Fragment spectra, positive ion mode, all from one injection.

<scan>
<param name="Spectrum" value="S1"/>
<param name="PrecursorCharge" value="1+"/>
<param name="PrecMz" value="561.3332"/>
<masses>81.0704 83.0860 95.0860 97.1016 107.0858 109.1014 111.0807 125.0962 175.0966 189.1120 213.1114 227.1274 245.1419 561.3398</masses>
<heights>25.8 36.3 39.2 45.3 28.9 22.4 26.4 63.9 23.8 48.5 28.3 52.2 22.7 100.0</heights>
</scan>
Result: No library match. Formula: undetermined. By mass alone: 111.0807 C7H11O+, 109.1014 C8H13+, 107.0858 C8H11+, 97.1016 C7H13+, 95.0860 C7H11+, 83.0860 C6H11+, 81.0704 C6H9+. tR 300 s.

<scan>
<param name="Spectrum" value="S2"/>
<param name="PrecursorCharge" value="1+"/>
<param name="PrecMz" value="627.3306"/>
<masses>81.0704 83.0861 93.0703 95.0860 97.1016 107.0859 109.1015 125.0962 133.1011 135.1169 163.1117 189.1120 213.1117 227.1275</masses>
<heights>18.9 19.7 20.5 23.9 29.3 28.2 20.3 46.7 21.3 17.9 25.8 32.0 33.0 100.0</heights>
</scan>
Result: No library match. Ranked ion formulas (unconfirmed): C39H47O7+ 0.70; C32H52O10P+ 0.23. If right, neutral C39H46O7, [M+H]+. If C39H47O7+: fragment formulas: 227.1275 C12H19O4+, 213.1117 C11H17O4+, 189.1120 C9H17O4+, 163.1117 C11H15O+, 135.1169 C10H15+, 133.1011 C10H13+, 109.1015 C8H13+, 107.0859 C8H11+, 97.1016 C7H13+, 95.0860 C7H11+, 93.0703 C7H9+, 83.0861 C6H11+, 81.0704 C6H9+. tR 300 s.

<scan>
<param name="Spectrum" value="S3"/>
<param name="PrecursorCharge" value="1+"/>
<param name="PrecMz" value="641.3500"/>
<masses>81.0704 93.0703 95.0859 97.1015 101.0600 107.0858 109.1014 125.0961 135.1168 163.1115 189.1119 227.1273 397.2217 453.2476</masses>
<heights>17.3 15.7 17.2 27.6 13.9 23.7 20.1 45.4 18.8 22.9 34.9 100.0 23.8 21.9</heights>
<assignment>"C6H9+" "C7H9+" "C7H11+" "C7H13+" "C5H9O2+" "C8H11+" "C8H13+" "" "C10H15+" "C11H15O+" "C9H17O4+" "C12H19O4+" "C21H33O7+" "C24H37O8+ loss of C9H16O4"</assignment>
</scan>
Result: Best ion formula, uncertain: C33H53O12+. A better scan would help confirm this. tR 305 s.

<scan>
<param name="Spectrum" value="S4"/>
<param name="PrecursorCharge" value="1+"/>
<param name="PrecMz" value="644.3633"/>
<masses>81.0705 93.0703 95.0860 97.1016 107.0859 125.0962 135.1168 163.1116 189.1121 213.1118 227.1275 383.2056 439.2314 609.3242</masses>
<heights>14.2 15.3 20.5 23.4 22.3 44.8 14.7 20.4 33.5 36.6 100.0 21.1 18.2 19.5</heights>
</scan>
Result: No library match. Ranked ion formulas (unconfirmed): C32H54NO12+ 0.74. If C32H54NO12+: fragments: 383.2056 C20H31O7+, 227.1275 C12H19O4+, 213.1118 C11H17O4+, 189.1121 C9H17O4+, 163.1116 C11H15O+, 135.1168 C10H15+, 107.0859 C8H11+, 97.1016 C7H13+, 95.0860 C7H11+, 93.0703 C7H9+, 81.0705 C6H9+. tR 300 s.

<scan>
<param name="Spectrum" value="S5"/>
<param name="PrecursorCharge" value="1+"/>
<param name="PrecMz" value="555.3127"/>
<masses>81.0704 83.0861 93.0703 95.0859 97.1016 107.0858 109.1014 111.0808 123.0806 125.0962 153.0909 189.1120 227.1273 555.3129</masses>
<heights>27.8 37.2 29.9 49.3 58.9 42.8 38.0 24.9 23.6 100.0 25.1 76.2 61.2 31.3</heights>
<assignment>"C6H9+" "C6H11+" "C7H9+" "C7H11+" "C7H13+" "C8H11+" "C8H13+" "C7H11O+" "" "" "C9H13O2+" "C9H17O4+" "C12H19O4+" "C27H48NaO10+ precursor"</assignment>
</scan>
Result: Best ion formula, uncertain: C27H48NaO10+. This ion alone may not settle the call. tR 300 s.

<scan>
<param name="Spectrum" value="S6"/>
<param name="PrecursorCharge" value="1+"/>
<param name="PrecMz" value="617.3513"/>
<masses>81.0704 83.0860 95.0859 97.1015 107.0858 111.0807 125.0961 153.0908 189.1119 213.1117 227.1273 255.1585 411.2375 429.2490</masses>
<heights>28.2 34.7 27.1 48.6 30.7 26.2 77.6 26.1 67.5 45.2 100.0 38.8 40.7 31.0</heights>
<assignment>"C6H9+" "C6H11+" "C7H11+" "C7H13+" "C8H11+" "C7H11O+" "" "C9H13O2+" "C9H17O4+" "C11H17O4+" "C12H19O4+" "C14H23O4+" "C22H35O7+" "C22H37O8+ loss of C9H16O4"</assignment>
</scan>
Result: Best ion formula, uncertain: C31H53O12+. tR 302 s.

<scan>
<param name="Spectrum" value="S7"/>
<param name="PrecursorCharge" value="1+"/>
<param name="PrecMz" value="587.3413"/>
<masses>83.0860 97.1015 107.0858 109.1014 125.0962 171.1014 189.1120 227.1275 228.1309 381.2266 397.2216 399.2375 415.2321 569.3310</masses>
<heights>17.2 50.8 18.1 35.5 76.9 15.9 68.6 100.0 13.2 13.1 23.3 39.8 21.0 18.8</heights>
<assignment>"C6H11+" "C7H13+" "C8H11+" "C8H13+" "" "C9H15O3+" "C9H17O4+" "C12H19O4+" "" "C21H33O6+" "C21H33O7+ loss of C9H18O4" "C21H35O7+ loss of C9H16O4" "C21H35O8+ loss of C9H16O3" "C30H49O10+ loss of H2O"</assignment>
</scan>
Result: Best ion formula, uncertain: C30H51O11+. tR 304 s.

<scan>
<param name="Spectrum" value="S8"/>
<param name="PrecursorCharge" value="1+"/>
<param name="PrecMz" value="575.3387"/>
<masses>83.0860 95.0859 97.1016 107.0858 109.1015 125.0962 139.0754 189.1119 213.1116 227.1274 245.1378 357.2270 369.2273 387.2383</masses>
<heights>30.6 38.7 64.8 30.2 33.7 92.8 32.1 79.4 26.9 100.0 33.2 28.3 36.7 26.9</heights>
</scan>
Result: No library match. Formula: undetermined. By mass alone: 109.1015 C8H13+, 107.0858 C8H11+, 97.1016 C7H13+, 95.0859 C7H11+, 83.0860 C6H11+. tR 306 s.

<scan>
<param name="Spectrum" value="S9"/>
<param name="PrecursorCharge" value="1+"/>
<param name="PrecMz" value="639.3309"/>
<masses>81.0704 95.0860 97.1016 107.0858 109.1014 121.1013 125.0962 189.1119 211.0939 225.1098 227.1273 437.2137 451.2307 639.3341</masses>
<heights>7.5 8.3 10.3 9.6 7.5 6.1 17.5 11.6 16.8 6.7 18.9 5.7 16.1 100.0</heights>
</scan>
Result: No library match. Formula: undetermined. By mass alone: 109.1014 C8H13+, 107.0858 C8H11+, 97.1016 C7H13+, 95.0860 C7H11+, 81.0704 C6H9+. tR 300 s.

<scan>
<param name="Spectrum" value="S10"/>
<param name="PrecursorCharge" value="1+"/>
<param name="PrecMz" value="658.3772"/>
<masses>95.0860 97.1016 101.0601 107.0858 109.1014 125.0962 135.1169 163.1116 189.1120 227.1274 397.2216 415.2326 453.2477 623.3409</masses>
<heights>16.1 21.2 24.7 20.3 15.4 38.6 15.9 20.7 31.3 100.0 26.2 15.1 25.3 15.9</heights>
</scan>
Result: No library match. Formula: undetermined. Precursor loses H2O + NH3 to 623.3409. By mass alone: 163.1116 C11H15O+, 135.1169 C10H15+, 109.1014 C8H13+, 107.0858 C8H11+, 101.0601 C5H9O2+, 97.1016 C7H13+, 95.0860 C7H11+. tR 305 s.

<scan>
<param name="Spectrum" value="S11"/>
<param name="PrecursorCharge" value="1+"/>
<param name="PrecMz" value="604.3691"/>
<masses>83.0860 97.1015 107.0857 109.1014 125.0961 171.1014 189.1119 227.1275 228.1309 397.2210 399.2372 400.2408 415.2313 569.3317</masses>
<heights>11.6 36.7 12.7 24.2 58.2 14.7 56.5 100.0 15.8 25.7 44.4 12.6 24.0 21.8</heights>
<assignment>"C6H11+" "C7H13+" "C8H11+" "C8H13+" "" "C9H15O3+" "C9H17O4+" "C12H19O4+" "" "" "C21H35O7+" "" "" "C30H49O10+ loss of H2O + NH3"</assignment>
</scan>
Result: Best ion formula, uncertain: C30H54NO11+. tR 305 s.

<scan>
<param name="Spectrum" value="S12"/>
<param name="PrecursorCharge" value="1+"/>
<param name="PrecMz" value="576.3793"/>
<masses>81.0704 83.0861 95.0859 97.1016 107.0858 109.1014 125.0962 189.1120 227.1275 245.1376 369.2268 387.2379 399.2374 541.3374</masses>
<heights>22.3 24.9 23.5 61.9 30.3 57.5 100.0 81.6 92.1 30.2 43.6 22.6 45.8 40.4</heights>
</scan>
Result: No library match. Formula: undetermined. By mass alone: 109.1014 C8H13+, 107.0858 C8H11+, 97.1016 C7H13+, 95.0859 C7H11+, 83.0861 C6H11+, 81.0704 C6H9+. tR 301 s.

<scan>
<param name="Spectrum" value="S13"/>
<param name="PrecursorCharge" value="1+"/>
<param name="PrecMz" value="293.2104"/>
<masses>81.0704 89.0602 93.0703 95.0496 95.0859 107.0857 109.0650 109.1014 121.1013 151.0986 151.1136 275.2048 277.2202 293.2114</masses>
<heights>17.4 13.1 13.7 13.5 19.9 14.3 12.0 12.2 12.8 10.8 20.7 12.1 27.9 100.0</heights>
<assignment>"C6H9+" "" "C7H9+" "C6H7O+ loss of C12H22O2" "C7H11+ loss of C11H18O3" "C8H11+ loss of C10H18O3" "C7H9O+ loss of C11H20O2" "C8H13+ loss of C10H16O3" "" "" "" "" "" "C18H29O3+ precursor"</assignment>
</scan>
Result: Ion formula C18H29O3+; adduct and structure open. tR 305 s.

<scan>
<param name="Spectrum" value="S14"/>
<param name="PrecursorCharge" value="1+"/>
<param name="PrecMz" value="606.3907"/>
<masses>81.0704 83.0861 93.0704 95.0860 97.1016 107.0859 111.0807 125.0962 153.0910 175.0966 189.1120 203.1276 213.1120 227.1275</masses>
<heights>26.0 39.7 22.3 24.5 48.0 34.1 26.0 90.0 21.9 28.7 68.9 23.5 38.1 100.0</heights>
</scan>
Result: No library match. Formula: undetermined. By mass alone: 111.0807 C7H11O+, 107.0859 C8H11+, 97.1016 C7H13+, 95.0860 C7H11+, 93.0704 C7H9+, 83.0861 C6H11+, 81.0704 C6H9+. tR 299 s.

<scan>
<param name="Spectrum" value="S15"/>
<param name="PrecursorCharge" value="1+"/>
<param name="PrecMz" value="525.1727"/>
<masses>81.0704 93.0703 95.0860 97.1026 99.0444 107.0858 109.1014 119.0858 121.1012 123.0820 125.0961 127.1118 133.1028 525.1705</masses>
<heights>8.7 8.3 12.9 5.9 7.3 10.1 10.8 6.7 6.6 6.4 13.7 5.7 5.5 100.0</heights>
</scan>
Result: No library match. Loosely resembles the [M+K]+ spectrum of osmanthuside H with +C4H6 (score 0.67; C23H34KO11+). Formula: undetermined. By mass alone: 127.1118 C8H15O+, 119.0858 C9H11+, 109.1014 C8H13+, 107.0858 C8H11+, 99.0444 C5H7O2+, 95.0860 C7H11+, 93.0703 C7H9+, 81.0704 C6H9+. tR 307 s.

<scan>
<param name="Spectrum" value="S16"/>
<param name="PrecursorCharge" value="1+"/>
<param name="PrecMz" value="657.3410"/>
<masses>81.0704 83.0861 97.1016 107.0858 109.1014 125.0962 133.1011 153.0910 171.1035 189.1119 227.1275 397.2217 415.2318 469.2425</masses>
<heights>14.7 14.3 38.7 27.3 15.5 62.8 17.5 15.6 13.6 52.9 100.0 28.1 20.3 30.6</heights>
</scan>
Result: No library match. Ranked ion formulas (unconfirmed): C32H53N2O10S+ 0.57. If C32H53N2O10S+: fragment formulas: 469.2425 C24H37O9+, 397.2217 C21H33O7+, 227.1275 C12H19O4+, 189.1119 C9H17O4+, 153.0910 C9H13O2+, 133.1011 C10H13+, 109.1014 C8H13+, 107.0858 C8H11+, 97.1016 C7H13+, 83.0861 C6H11+, 81.0704 C6H9+. tR 299 s.

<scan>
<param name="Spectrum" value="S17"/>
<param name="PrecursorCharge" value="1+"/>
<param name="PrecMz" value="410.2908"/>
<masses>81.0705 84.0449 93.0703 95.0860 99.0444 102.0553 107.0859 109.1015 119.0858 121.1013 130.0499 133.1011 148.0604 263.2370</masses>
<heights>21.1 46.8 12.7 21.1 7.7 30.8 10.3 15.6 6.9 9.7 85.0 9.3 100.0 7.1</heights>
<assignment>"C6H9+" "C4H6NO+" "C7H9+" "C7H11+" "C5H7O2+" "C4H8NO2+" "C8H11+" "C8H13+" "C9H11+" "" "C5H8NO3+" "C10H13+" "C5H10NO4+" "C18H31O+ loss of C5H9NO4"</assignment>
</scan>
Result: C23H40NO5+; most likely C23H39NO5 as [M+H]+. No structure assigned. Class: Carboxylic acids and derivatives. tR 300 s.

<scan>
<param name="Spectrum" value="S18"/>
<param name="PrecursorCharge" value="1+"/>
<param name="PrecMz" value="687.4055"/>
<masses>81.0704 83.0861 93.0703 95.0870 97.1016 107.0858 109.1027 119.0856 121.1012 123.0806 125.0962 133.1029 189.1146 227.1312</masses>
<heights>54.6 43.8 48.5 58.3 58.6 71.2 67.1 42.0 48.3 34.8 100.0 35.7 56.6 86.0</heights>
<assignment>"C6H9+" "C6H11+" "C7H9+" "" "C7H13+" "C8H11+" "" "C9H11+" "" "" "" "" "C10H13N4+" "C15H17NO+•"</assignment>
</scan>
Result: Best ion formula, uncertain: C35H55N6O8+. The call may need more than this one scan. tR 307 s.

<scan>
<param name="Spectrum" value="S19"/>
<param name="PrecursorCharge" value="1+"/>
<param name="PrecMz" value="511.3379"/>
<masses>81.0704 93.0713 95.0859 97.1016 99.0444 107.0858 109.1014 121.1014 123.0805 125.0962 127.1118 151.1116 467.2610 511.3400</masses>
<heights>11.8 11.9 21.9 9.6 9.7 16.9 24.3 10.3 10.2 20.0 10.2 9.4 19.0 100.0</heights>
<assignment>"C6H9+" "" "C7H11+" "C7H13+" "C5H7O2+" "C8H11+" "C8H13+" "" "" "" "C8H15O+" "C10H15O+" "" "C30H48NaO5+ precursor"</assignment>
</scan>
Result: Best ion formula, uncertain: C30H48NaO5+. tR 306 s.

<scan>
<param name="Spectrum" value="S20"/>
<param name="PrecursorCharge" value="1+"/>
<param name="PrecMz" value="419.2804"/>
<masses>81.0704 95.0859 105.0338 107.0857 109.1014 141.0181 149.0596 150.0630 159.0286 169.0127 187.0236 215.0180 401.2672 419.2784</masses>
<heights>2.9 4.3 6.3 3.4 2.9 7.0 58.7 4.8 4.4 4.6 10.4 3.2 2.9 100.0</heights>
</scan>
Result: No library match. Ranked ion formulas (unconfirmed): C25H39O5+ 0.65. If C25H39O5+: main product ions: 169.0127 C7H5O5+, 159.0286 C6H7O5+, 149.0596 C9H9O2+, 141.0181 C6H5O4+, 109.1014 C8H13+, 107.0857 C8H11+, 105.0338 C7H5O+, 95.0859 C7H11+, 81.0704 C6H9+. tR 302 s.

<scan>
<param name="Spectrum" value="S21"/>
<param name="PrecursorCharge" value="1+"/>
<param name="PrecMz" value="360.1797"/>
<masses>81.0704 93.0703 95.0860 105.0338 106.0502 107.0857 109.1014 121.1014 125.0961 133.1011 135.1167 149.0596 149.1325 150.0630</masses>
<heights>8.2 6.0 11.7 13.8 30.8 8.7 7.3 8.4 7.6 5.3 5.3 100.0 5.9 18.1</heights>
<assignment>"C6H9+" "C7H9+" "C7H11+" "C7H5O+" "" "C8H11+" "C8H13+" "" "" "C10H13+" "C10H15+" "C9H9O2+" "C11H17+" ""</assignment>
</scan>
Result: Best ion formula, uncertain: C20H26NO5+. A better scan would help confirm this. tR 303 s.

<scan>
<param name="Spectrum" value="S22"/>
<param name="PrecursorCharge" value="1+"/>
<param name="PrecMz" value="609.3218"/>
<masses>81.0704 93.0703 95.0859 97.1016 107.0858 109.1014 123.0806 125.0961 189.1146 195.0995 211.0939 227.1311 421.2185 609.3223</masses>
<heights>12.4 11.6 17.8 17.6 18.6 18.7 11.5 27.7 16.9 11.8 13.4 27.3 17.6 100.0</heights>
<assignment>"C6H9+" "C7H9+" "C7H11+" "C7H13+" "C8H11+" "C8H13+" "" "" "" "C9H16NaO3+" "C9H16NaO4+" "" "" "C30H50NaO11+ precursor"</assignment>
</scan>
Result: Best ion formula, uncertain: C30H50NaO11+. tR 307 s.

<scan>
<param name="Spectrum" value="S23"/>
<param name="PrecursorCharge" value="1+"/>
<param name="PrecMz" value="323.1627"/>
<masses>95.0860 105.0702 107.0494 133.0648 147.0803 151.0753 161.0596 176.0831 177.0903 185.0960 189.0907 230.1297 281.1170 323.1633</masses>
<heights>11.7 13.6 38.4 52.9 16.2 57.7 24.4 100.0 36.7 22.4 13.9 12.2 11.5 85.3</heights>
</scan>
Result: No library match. Ranked ion formulas (unconfirmed): C21H23O3+ 0.39. Precursor loses C3H6 to 281.1170. By mass alone: 107.0494 C7H7O+, 105.0702 C8H9+, 95.0860 C7H11+. tR 299 s.

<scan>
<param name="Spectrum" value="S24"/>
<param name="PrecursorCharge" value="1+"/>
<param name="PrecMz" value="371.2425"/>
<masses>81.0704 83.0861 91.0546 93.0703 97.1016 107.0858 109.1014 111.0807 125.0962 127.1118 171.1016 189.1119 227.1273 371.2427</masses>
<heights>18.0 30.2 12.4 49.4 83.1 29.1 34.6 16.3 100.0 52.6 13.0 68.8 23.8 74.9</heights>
<assignment>"C6H9+" "C6H11+" "C7H7+" "C7H9+" "C7H13+" "C8H11+" "C8H13+" "C7H11O+" "" "C8H15O+" "C9H15O3+" "C9H17O4+ loss of C11H18O2" "C12H19O4+ loss of C8H16O2" "C20H35O6+ precursor"</assignment>
</scan>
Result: C20H35O6+; most likely C20H34O6 as [M+H]+. No structure assigned. tR 303 s.

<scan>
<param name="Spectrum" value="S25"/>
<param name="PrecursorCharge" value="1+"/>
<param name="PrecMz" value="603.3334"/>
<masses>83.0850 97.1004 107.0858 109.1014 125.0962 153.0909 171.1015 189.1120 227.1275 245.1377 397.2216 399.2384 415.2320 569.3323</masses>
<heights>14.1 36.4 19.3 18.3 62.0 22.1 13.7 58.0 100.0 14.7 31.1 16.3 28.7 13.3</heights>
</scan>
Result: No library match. Formula: undetermined. By mass alone: 171.1015 C9H15O3+, 109.1014 C8H13+, 107.0858 C8H11+. tR 299 s.

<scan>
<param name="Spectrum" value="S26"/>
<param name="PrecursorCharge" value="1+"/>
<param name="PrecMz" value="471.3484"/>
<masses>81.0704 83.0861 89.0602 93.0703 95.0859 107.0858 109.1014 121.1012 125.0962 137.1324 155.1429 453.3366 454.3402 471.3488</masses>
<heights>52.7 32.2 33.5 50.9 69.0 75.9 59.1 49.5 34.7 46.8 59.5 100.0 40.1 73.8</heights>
<assignment>"C6H9+" "C6H11+" "" "C7H9+" "C7H11+" "C8H11+" "C8H13+" "" "" "C10H17+" "C10H19O+" "C30H45O3+ loss of H2O" "" "C30H47O4+ precursor"</assignment>
</scan>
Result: C30H47O4+; most likely C30H46O4 as [M+H]+. No structure assigned. tR 304 s.

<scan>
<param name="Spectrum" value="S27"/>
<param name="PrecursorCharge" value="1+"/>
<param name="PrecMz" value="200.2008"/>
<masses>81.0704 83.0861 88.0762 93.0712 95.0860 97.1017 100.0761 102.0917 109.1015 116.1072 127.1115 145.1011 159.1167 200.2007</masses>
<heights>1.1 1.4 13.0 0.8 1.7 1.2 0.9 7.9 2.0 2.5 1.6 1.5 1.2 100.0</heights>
<assignment>"C6H9+ loss of C6H17NO" "C6H11+ loss of C6H15NO" "C4H10NO+ loss of C8H16" "" "C7H11+ loss of C5H15NO" "C7H13+ loss of C5H13NO" "C5H10NO+ loss of C7H16" "C5H12NO+ loss of C7H14" "C8H13+ loss of C4H13NO" "C6H14NO+ loss of C6H12" "C8H15O+ loss of C4H11N" "" "" "C12H26NO+ precursor"</assignment>
</scan>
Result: [M+H]+ of C12H25NO; probably Dodecanamide, CCCCCCCCCCCC(N)=O or a near isomer. tR 308 s.
Candidates for C12H25NO [M+H]+, with the chance of each: Dodecanamide, CCCCCCCCCCCC(N)=O: 0.74; not listed: 0.26

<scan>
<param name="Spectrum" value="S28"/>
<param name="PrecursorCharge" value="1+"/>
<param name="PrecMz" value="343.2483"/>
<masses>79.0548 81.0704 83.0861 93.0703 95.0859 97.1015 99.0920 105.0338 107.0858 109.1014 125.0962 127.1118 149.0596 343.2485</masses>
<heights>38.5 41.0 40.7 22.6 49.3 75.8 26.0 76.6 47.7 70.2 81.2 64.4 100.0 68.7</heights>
<assignment>"C6H7+" "C6H9+" "C6H11+" "C7H9+" "C7H11+" "C7H13+" "" "C7H5O+" "C8H11+" "C8H13+" "" "C8H15O+" "C9H9O2+ loss of C10H26O3" "C19H35O5+ precursor"</assignment>
</scan>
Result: C19H35O5+; most likely C19H34O5 as [M+H]+. No structure assigned. tR 301 s.

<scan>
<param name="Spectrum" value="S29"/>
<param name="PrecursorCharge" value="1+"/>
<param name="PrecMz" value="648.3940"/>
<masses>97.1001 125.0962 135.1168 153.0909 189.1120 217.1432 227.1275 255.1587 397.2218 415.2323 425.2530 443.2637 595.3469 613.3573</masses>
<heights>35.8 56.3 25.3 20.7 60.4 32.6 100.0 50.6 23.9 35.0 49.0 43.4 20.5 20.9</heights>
<assignment>"" "" "C10H15+" "C9H13O2+" "C9H17O4+" "C11H21O4+" "C12H19O4+" "C14H23O4+" "C21H33O7+" "C21H35O8+" "C23H37O7+" "C23H39O8+" "C32H51O10+ loss of 2 H2O + NH3" "C32H53O11+ loss of H2O + NH3"</assignment>
</scan>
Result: Best ion formula, uncertain: C32H58NO12+. tR 305 s.

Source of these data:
Listed for the study as a whole: Homo sapiens, environmental samples
MS platform: Orbitrap (Q-Exactive)
Preparation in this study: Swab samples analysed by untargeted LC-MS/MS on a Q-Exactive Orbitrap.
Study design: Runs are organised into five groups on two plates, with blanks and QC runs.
Material: swab
